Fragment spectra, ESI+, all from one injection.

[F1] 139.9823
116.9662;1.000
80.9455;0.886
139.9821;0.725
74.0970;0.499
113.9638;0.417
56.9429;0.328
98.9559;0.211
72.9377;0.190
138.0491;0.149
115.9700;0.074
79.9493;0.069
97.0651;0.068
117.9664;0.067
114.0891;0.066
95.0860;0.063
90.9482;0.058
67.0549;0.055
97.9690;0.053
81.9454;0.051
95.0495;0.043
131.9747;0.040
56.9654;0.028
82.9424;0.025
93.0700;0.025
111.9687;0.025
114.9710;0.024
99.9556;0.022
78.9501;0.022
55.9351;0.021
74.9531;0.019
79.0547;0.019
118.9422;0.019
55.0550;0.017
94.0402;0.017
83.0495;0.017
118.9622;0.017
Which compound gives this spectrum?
Reads as inorganic or metal-containing ion. Retention 104 s.

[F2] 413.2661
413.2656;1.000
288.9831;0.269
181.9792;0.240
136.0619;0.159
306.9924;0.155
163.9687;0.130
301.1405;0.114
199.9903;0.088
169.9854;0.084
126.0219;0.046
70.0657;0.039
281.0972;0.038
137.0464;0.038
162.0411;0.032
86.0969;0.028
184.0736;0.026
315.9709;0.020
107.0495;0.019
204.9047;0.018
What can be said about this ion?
By mass alone: 107.0495 C7H7O+, 86.0969 C5H12N+, 70.0657 C4H8N+. Retention 104 s.

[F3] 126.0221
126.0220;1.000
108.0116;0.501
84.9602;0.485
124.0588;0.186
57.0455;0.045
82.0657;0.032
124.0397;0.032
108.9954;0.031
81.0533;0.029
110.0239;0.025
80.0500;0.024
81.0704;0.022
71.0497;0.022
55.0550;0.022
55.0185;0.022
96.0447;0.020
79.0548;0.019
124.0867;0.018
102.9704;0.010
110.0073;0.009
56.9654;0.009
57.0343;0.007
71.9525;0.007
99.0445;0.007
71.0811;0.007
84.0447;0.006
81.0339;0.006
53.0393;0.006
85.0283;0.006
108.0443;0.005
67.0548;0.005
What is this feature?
[M+H]+ of C2H7NO3S: Taurine, NCCS(=O)(=O)O. Retention 106 s.

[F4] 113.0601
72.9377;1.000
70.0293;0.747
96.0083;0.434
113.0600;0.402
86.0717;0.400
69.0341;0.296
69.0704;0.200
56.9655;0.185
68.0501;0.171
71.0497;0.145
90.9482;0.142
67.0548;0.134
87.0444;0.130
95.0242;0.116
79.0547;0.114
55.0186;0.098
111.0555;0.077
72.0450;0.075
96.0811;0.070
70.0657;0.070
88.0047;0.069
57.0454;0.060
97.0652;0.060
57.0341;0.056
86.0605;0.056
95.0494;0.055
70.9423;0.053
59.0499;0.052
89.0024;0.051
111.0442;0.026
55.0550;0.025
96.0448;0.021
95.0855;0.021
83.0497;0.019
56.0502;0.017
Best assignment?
Tentative composition C6H9O2+. Possibly formed in the source. Retention 104 s.

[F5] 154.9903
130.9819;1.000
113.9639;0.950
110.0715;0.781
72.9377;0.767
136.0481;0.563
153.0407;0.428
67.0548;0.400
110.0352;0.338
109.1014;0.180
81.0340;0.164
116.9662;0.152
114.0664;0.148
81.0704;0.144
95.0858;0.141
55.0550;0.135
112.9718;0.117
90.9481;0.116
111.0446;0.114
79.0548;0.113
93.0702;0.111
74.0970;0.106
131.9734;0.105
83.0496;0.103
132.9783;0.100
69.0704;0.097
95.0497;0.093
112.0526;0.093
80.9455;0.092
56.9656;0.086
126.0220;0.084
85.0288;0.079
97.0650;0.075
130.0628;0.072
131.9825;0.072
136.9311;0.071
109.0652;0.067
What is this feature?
Reads as iron adduct ion (FeC4H7N2O+). This scan alone may not settle the call. Retention 107 s.

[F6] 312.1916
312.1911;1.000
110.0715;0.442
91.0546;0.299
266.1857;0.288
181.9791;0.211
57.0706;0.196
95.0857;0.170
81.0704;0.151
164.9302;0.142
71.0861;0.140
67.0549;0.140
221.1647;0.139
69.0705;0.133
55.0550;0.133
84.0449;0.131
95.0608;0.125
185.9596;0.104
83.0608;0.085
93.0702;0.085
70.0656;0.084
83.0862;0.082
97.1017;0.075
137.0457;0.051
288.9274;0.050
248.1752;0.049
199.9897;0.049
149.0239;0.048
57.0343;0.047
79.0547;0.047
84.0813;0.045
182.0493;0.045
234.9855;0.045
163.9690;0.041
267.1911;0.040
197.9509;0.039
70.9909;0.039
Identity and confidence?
C15H26N3O4+; most likely C15H25N3O4 as [M+H]+. No structure assigned. Retention 106 s.
Chance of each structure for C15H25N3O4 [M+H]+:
O=C(CCCCCCCCO)NC(Cc1cnc[nH]1)C(=O)O (in silico) (0.07)
CCCCCCCC(O)C(=O)NC(Cc1cnc[nH]1)C(=O)O (in silico) (0.06)
other (0.87)
Fragment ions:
312.1911: C15H26N3O4+ precursor
221.1647: C13H21N2O+ (C2H5NO3 lost)
149.0239: C8H5O3+
110.0715: C5H8N3+
97.1017: C7H13+
95.0857: C7H11+
95.0608: C5H7N2+
93.0702: C7H9+
91.0546: C7H7+
84.0813: C5H10N+
84.0449: C4H6NO+
83.0862: C6H11+
83.0608: C4H7N2+
81.0704: C6H9+
79.0547: C6H7+
71.0861: C5H11+
70.0656: C4H8N+
69.0705: C5H9+
67.0549: C5H7+
57.0706: C4H9+
57.0343: C3H5O+
55.0550: C4H7+

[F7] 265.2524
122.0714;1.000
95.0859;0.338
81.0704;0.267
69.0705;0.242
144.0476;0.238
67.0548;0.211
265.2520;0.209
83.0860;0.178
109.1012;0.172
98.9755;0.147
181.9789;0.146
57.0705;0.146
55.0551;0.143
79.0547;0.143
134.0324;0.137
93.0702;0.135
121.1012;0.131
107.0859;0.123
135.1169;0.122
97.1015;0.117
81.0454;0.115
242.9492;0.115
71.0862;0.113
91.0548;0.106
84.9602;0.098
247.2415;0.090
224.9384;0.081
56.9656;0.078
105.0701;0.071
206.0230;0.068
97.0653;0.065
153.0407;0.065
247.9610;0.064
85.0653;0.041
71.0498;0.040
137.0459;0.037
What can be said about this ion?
Ion formula C18H33O+; adduct and structure open. Retention 105 s.
Fragment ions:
265.2520: C18H33O+ precursor
247.2415: C18H31+ (H2O lost)
135.1169: C10H15+
121.1012: C9H13+
109.1012: C8H13+
107.0859: C8H11+
105.0701: C8H9+
97.1015: C7H13+
97.0653: C6H9O+
95.0859: C7H11+
93.0702: C7H9+
91.0548: C7H7+
85.0653: C5H9O+
83.0860: C6H11+
81.0704: C6H9+
79.0547: C6H7+
71.0862: C5H11+
69.0705: C5H9+
67.0548: C5H7+
57.0705: C4H9+
55.0551: C4H7+

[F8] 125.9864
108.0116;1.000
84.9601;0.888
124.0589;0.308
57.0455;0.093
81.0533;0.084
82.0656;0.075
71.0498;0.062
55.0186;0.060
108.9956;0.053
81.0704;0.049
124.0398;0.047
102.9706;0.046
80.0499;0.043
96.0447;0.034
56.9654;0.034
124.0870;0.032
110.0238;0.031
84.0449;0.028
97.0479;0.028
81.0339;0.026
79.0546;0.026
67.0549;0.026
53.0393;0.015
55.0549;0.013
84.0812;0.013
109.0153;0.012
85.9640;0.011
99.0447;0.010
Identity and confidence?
Unknown. Retention 110 s.

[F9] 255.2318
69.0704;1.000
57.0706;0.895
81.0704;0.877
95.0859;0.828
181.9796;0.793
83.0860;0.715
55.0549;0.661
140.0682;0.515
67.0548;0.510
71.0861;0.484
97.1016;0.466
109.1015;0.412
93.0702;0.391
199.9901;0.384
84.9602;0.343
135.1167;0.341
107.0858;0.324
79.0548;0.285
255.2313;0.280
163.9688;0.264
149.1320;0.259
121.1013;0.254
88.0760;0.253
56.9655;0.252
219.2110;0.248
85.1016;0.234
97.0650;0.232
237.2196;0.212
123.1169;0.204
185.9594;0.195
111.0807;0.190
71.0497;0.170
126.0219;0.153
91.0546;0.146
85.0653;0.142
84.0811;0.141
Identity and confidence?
Neutral losses: 2 H2O to 219.2110. By mass alone: 123.1169 C9H15+, 111.0807 C7H11O+, 109.1015 C8H13+, 97.1016 C7H13+, 97.0650 C6H9O+, 95.0859 C7H11+, 85.1016 C6H13+, 85.0653 C5H9O+, 83.0860 C6H11+, 81.0704 C6H9+, 71.0861 C5H11+, 71.0497 C4H7O+, 69.0704 C5H9+, 67.0548 C5H7+, 57.0706 C4H9+, 55.0549 C4H7+. Retention 107 s.

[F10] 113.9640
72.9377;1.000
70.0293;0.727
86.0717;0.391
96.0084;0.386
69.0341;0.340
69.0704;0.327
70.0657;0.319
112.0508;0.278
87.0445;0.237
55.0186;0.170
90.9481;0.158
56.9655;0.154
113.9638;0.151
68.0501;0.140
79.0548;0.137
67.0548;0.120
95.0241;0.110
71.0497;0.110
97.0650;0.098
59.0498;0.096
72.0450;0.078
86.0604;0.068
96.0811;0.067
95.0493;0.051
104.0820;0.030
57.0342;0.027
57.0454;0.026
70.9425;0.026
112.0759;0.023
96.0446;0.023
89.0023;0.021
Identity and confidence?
Reads as iron adduct ion (FeC2H4NO+). This scan alone may not settle the call. Retention 108 s.

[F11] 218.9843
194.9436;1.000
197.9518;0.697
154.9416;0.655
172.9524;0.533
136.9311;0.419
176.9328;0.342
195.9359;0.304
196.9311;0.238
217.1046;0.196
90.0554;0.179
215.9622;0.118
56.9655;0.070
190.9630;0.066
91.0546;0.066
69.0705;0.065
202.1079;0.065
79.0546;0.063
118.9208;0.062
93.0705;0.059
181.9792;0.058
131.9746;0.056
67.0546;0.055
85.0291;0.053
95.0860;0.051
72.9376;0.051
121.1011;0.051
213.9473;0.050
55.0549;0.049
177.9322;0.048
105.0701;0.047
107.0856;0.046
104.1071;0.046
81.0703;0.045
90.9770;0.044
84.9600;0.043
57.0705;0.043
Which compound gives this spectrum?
Reads as inorganic or metal-containing ion. Retention 104 s.

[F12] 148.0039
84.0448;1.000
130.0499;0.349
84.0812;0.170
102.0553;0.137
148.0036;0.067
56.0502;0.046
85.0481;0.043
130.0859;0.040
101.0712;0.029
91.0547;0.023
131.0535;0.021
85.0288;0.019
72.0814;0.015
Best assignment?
Tentative composition C2H7NNaO3S+. This spectrum alone may not be enough to confirm it. Some main peaks are unassigned, so the spectrum may be mixed. Retention 108 s.

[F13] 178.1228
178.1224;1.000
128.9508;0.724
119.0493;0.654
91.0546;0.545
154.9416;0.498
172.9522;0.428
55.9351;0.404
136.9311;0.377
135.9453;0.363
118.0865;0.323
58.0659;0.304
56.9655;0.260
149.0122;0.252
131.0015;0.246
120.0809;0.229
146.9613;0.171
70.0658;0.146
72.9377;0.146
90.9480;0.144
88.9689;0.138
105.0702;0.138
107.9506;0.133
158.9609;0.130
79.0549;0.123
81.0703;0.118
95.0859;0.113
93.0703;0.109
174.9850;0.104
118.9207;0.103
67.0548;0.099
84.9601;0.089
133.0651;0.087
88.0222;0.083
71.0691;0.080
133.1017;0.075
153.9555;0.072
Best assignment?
Tentative composition C11H16NO+. Some main peaks are unassigned, so the spectrum may be mixed. Retention 104 s.

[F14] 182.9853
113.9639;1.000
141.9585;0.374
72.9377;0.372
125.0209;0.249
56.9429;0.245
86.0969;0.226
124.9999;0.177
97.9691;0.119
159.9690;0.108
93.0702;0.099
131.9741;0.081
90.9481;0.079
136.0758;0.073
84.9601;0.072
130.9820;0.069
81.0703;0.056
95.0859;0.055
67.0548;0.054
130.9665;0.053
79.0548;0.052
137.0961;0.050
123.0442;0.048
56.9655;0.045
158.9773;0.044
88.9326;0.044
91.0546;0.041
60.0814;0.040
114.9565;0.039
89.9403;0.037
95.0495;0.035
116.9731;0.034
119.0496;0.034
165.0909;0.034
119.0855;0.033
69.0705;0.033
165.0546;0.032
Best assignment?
Reads as inorganic or metal-containing ion. Retention 106 s.

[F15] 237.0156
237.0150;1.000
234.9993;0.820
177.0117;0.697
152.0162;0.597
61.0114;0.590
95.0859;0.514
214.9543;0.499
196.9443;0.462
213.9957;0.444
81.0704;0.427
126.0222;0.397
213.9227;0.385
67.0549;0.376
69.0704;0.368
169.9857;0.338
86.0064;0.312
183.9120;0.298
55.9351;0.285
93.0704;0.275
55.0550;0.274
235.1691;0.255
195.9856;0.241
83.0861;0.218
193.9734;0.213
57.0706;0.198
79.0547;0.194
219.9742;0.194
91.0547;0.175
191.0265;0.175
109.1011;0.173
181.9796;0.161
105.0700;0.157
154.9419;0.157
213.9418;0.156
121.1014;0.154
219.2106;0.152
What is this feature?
Tentative composition C10H9N2OS2+. This scan alone may not settle the call. Retention 109 s.

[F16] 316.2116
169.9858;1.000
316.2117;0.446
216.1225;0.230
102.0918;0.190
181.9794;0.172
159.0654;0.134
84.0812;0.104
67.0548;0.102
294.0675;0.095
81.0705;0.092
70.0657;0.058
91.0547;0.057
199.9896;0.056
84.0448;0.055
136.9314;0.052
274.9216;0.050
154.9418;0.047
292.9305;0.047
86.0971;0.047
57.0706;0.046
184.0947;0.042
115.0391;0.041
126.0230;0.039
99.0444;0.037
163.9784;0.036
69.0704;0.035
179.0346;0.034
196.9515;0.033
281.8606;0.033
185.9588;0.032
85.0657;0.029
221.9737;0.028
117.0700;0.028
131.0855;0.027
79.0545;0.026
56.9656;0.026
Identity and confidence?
Tentative composition C16H30NO5+. Retention 107 s.

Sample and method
Organism or sample type: Mus musculus
Instrument: Q Exactive
Extract: methanol-water (1:1)
Material: heart slices
Latitude and longitude as deposited: 35.19 N, 97.44 W
Treatment: vehicle
Method: C8 column, positive mode, Q Exactive
Title: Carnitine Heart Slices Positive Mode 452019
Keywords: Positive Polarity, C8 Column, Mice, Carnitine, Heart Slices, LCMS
